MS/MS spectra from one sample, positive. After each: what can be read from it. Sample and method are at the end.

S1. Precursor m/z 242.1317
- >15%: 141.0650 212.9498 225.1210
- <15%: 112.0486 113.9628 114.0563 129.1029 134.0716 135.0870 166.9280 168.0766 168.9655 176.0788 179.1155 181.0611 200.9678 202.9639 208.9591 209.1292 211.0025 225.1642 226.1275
Fragments with one fitting formula: 112.0486 C4H6N3O+. tR 1.3 min.

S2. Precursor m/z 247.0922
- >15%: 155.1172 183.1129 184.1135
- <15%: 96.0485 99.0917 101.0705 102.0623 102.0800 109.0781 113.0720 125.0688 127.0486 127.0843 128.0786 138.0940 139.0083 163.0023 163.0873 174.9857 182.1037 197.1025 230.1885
Fragments with one fitting formula: 113.0720 C5H9N2O+, 101.0705 C4H9N2O+, 99.0917 C5H11N2+. Ranked ion formulas (unconfirmed): C9H15N2O6+, score 0.16. tR 8.0 min.

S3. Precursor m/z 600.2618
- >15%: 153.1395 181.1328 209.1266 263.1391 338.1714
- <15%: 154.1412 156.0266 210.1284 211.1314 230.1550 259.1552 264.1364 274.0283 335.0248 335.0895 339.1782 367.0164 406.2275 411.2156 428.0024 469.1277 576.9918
Fragments with one fitting formula: 153.1395 C9H17N2+. Ranked ion formulas (unconfirmed): C23H42N3O15+, score 0.09. tR 8.6 min.

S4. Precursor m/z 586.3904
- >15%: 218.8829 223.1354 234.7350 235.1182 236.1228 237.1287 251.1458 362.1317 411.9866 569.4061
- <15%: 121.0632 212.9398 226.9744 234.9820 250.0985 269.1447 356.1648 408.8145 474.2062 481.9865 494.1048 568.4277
Ranked ion formulas (unconfirmed): C29H58NNaO7P+, score 0.10. tR 9.4 min.

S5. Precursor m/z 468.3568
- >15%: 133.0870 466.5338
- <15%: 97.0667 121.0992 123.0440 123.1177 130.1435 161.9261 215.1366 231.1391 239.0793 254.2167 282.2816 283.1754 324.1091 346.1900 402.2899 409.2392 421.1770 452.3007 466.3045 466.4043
Fragments with one fitting formula: 123.1177 C9H15+, 97.0667 C6H9O+. tR 11.9 min.

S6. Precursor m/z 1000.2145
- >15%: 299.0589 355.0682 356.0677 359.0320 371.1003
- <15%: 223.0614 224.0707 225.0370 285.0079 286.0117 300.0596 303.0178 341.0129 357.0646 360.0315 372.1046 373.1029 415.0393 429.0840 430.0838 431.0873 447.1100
Likely siloxane background ion. tR 13.4 min.

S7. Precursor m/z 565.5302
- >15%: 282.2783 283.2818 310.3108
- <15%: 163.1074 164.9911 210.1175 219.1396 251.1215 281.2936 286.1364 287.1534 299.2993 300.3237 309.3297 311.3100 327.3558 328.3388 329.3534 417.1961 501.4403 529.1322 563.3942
Ranked ion formulas (unconfirmed): C35H69N2O3+, score 0.52. The first would be C35H68N2O3 as [M+H]+. Under C35H69N2O3+: assigned ions: 329.3534 C20H45N2O+, 310.3108 C20H40NO+, 309.3297 C20H41N2+, 300.3237 C19H42NO+, 282.2783 C18H36NO+, 281.2936 C18H37N2+, 219.1396 C14H19O2+, 163.1074 C6H15N2O3+. tR 13.5 min.

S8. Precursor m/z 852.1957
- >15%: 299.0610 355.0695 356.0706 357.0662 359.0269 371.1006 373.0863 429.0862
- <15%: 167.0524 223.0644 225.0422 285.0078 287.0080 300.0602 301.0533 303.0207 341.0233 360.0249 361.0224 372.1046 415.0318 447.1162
Likely siloxane background ion. tR 14.0 min.

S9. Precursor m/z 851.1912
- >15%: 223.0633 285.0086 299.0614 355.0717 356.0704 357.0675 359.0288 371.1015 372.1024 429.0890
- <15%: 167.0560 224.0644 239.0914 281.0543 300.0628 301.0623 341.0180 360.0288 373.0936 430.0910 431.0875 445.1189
Likely siloxane background ion. tR 14.0 min.

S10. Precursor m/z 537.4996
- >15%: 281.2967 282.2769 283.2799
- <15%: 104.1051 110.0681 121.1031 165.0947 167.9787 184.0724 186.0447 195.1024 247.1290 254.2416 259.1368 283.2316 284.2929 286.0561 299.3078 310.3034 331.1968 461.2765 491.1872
Fragments with one fitting formula: 121.1031 C9H13+, 104.1051 C5H14NO+. tR 19.1 min.

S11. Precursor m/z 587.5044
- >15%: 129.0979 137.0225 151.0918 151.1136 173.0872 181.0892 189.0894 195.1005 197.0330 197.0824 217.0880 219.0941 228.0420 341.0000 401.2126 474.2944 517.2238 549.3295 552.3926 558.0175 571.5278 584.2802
Fragments with one fitting formula: 151.1136 C10H15O+. tR 19.2 min.

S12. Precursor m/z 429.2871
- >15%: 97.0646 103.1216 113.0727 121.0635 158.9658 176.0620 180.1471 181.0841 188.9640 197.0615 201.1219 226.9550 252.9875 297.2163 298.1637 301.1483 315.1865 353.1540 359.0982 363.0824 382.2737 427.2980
Fragments with one fitting formula: 113.0727 C5H9N2O+, 103.1216 C5H15N2+. tR 20.1 min.

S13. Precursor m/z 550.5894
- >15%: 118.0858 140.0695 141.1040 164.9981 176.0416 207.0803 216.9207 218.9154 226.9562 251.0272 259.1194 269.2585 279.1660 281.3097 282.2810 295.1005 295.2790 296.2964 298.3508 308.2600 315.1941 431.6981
Fragments with one fitting formula: 141.1040 C7H13N2O+, 118.0858 C5H12NO2+. tR 20.4 min.

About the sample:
Species named by the depositors: Colostethus panamansis
Acquired on: maXis
Extract: ethyl acetate
Setting: dorsal skin
Medium: R2A broth
Study: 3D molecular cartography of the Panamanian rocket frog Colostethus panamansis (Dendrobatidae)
Tags: Colostethus panamansis, 3D molecular cartography, skin-associated bacteria
